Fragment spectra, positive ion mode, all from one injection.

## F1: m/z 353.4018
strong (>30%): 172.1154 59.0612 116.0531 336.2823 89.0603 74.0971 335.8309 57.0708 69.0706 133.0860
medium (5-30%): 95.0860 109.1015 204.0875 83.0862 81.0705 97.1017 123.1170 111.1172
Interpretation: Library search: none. No confident formula. Small ions: 111.1172 C8H15+, 109.1015 C8H13+, 97.1017 C7H13+, 95.0860 C7H11+, 89.0603 C4H9O2+, 83.0862 C6H11+, 81.0705 C6H9+, 74.0971 C4H12N+, 69.0706 C5H9+, 59.0612 C2H7N2+. Collision energy 25.

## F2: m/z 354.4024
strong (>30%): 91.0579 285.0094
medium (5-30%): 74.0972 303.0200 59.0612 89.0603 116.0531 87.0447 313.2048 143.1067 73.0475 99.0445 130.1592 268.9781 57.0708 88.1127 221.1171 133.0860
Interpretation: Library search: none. No confident formula. Small ions: 99.0445 C5H7O2+, 89.0603 C4H9O2+, 88.1127 C5H14N+, 87.0447 C4H7O2+, 74.0972 C4H12N+, 59.0612 C2H7N2+. Collision energy 25.

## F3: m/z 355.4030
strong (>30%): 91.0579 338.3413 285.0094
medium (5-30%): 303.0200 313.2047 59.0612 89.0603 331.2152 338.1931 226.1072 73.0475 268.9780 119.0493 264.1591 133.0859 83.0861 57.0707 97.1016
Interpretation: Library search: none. No confident formula. Small ions: 97.1016 C7H13+, 89.0603 C4H9O2+, 83.0861 C6H11+, 59.0612 C2H7N2+, 57.0707 C4H9+. Collision energy 25.

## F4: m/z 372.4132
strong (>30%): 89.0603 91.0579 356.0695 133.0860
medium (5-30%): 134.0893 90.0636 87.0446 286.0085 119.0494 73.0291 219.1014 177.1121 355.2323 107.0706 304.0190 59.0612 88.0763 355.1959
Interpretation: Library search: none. No confident formula. Small ions: 107.0706 C4H11O3+, 89.0603 C4H9O2+, 88.0763 C4H10NO+, 87.0446 C4H7O2+, 73.0291 C3H5O2+, 59.0612 C2H7N2+. Collision energy 25.

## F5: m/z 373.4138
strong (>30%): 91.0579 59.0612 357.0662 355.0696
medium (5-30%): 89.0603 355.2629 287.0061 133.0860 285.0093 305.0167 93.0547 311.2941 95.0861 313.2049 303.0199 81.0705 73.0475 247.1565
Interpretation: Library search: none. No confident formula. Small ions: 95.0861 C7H11+, 89.0603 C4H9O2+, 81.0705 C6H9+, 59.0612 C2H7N2+. Collision energy 25.

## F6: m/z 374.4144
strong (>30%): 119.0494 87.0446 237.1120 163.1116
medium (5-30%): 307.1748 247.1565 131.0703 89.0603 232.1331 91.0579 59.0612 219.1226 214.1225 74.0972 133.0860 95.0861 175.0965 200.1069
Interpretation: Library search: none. No confident formula. Small ions: 95.0861 C7H11+, 89.0603 C4H9O2+, 87.0446 C4H7O2+, 74.0972 C4H12N+, 59.0612 C2H7N2+. Collision energy 25.

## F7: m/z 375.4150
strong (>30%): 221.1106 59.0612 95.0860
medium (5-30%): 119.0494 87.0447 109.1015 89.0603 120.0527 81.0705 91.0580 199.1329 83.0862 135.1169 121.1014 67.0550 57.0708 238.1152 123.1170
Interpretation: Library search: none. No confident formula. Small ions: 109.1015 C8H13+, 95.0860 C7H11+, 89.0603 C4H9O2+, 87.0447 C4H7O2+, 83.0862 C6H11+, 81.0705 C6H9+, 67.0550 C5H7+, 59.0612 C2H7N2+. Collision energy 25.

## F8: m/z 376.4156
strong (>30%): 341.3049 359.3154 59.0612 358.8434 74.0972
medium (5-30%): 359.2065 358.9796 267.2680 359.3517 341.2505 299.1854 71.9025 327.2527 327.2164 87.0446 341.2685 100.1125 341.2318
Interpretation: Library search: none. No confident formula. Small ions: 100.1125 C6H14N+, 87.0446 C4H7O2+, 74.0972 C4H12N+, 59.0612 C2H7N2+. Collision energy 25.

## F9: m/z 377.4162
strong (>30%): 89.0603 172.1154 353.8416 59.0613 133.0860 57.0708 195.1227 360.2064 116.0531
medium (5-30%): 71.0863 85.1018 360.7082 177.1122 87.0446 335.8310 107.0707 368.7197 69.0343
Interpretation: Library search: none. No confident formula. Small ions: 107.0707 C4H11O3+, 89.0603 C4H9O2+, 87.0446 C4H7O2+, 85.1018 C6H13+, 71.0863 C5H11+, 69.0343 C4H5O+, 59.0613 C2H7N2+. Collision energy 25.

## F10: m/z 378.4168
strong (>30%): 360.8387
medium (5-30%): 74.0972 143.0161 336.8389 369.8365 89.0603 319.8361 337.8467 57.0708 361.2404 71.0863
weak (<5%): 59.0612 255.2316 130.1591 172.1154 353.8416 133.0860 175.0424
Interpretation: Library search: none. No confident formula. Small ions: 89.0603 C4H9O2+, 74.0972 C4H12N+, 71.0863 C5H11+. Collision energy 25.

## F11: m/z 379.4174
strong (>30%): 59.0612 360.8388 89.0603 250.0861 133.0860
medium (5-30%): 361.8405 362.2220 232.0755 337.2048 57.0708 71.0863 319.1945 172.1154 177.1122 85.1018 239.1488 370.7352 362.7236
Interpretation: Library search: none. No confident formula. Small ions: 89.0603 C4H9O2+, 85.1018 C6H13+, 71.0863 C5H11+, 59.0612 C2H7N2+. Collision energy 25.

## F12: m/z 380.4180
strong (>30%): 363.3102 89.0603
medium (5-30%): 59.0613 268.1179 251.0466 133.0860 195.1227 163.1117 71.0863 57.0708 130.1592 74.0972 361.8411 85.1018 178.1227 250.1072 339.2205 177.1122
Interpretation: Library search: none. No confident formula. Small ions: 89.0603 C4H9O2+, 85.1018 C6H13+, 74.0972 C4H12N+, 71.0863 C5H11+, 59.0613 C2H7N2+. Collision energy 25.

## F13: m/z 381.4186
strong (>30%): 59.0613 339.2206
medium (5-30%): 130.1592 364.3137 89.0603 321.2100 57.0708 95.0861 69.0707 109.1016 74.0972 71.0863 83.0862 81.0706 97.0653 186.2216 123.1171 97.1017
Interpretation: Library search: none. No confident formula. Small ions: 109.1016 C8H13+, 97.1017 C7H13+, 97.0653 C6H9O+, 95.0861 C7H11+, 89.0603 C4H9O2+, 83.0862 C6H11+, 81.0706 C6H9+, 74.0972 C4H12N+, 71.0863 C5H11+, 69.0707 C5H9+, 59.0613 C2H7N2+. Collision energy 25.

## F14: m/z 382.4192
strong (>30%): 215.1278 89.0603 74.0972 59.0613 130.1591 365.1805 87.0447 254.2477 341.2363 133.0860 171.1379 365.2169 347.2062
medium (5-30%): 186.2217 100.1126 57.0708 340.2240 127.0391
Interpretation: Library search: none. No confident formula. Small ions: 100.1126 C6H14N+, 89.0603 C4H9O2+, 87.0447 C4H7O2+, 74.0972 C4H12N+. Collision energy 25.

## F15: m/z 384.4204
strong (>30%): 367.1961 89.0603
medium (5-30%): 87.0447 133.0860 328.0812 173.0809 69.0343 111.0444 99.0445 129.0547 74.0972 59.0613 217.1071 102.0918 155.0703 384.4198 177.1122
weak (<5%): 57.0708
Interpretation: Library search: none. No confident formula. Small ions: 111.0444 C6H7O2+, 102.0918 C5H12NO+, 99.0445 C5H7O2+, 89.0603 C4H9O2+, 87.0447 C4H7O2+, 74.0972 C4H12N+, 69.0343 C4H5O+, 59.0613 C2H7N2+. Collision energy 25.

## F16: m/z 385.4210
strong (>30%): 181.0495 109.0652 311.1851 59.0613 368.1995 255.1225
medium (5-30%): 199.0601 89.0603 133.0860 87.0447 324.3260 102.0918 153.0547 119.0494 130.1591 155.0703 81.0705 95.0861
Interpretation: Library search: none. No confident formula. Small ions: 109.0652 C7H9O+, 102.0918 C5H12NO+, 95.0861 C7H11+, 89.0603 C4H9O2+, 87.0447 C4H7O2+, 81.0705 C6H9+, 59.0613 C2H7N2+. Collision energy 25.

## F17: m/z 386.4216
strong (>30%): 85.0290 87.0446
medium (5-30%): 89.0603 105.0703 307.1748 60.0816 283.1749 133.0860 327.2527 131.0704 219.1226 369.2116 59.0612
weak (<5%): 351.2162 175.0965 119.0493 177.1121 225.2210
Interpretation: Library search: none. No confident formula. Small ions: 105.0703 C8H9+, 89.0603 C4H9O2+, 87.0446 C4H7O2+, 85.0290 C4H5O2+, 60.0816 C3H10N+, 59.0612 C2H7N2+. Collision energy 25.

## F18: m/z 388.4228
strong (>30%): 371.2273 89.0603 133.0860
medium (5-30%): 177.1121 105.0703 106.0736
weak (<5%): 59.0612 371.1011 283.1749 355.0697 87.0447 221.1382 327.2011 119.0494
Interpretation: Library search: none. No confident formula. Small ions: 105.0703 C8H9+, 89.0603 C4H9O2+. Collision energy 25.

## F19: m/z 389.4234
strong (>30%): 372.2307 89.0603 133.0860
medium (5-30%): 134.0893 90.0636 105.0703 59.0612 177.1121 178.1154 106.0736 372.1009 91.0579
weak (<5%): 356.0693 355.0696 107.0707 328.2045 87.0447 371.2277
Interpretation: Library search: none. No confident formula. Small ions: 105.0703 C8H9+, 89.0603 C4H9O2+, 59.0612 C2H7N2+. Collision energy 25.

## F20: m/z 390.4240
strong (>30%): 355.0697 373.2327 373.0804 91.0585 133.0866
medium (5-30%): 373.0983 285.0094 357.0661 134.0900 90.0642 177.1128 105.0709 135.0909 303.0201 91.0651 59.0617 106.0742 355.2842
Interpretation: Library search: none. No confident formula. Small ions: 105.0709 C8H9+. Collision energy 25.

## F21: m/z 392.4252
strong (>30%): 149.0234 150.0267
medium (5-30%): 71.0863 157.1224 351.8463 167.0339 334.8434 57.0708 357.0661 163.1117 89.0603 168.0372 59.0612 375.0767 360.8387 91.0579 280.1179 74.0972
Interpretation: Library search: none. No confident formula. Small ions: 89.0603 C4H9O2+, 74.0972 C4H12N+, 71.0863 C5H11+, 59.0612 C2H7N2+. Collision energy 25.

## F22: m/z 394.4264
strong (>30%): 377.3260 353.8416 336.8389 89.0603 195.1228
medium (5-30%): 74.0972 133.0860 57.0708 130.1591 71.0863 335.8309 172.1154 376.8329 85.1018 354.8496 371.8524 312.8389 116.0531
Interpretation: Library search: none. No confident formula. Small ions: 89.0603 C4H9O2+, 85.1018 C6H13+, 74.0972 C4H12N+, 71.0863 C5H11+. Collision energy 25.

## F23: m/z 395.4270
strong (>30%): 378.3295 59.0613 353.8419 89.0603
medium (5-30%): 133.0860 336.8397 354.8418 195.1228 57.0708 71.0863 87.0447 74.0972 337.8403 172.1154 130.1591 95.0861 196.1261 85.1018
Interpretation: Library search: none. No confident formula. Small ions: 95.0861 C7H11+, 89.0603 C4H9O2+, 87.0447 C4H7O2+, 85.1018 C6H13+, 74.0972 C4H12N+, 71.0863 C5H11+, 59.0613 C2H7N2+. Collision energy 25.

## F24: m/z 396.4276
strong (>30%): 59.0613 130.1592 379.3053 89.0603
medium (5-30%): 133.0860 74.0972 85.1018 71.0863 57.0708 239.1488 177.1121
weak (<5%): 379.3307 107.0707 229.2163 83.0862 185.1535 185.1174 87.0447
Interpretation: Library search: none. No confident formula. Small ions: 89.0603 C4H9O2+, 85.1018 C6H13+, 74.0972 C4H12N+, 71.0863 C5H11+, 59.0613 C2H7N2+. Collision energy 25.

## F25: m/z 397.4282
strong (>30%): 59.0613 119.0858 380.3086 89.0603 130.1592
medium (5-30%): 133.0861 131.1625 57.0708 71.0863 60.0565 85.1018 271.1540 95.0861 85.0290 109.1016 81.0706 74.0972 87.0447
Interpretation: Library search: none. No confident formula. Small ions: 109.1016 C8H13+, 95.0861 C7H11+, 89.0603 C4H9O2+, 87.0447 C4H7O2+, 85.1018 C6H13+, 85.0290 C4H5O2+, 81.0706 C6H9+, 74.0972 C4H12N+, 71.0863 C5H11+, 59.0613 C2H7N2+. Collision energy 25.

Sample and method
Organism: Mus musculus
Instrument: Thermo Q Exactive Plus Orbitrap
Preparation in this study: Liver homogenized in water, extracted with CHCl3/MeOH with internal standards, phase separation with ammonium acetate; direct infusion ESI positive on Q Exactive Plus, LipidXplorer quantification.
Study design: Mice were orally gavaged weekly for 12 weeks with 50 nm nanoplastic or 500 nm microplastic polystyrene particles, or PBS as control. Liver lipidomics was used to assess changes in hepatic lipid metabolism after particle ingestion.
Time: 12 weeks
Treatment: 500 nm polystyrene microplastic
Material: liver
Dose: 100 mg/kg body weight weekly
Data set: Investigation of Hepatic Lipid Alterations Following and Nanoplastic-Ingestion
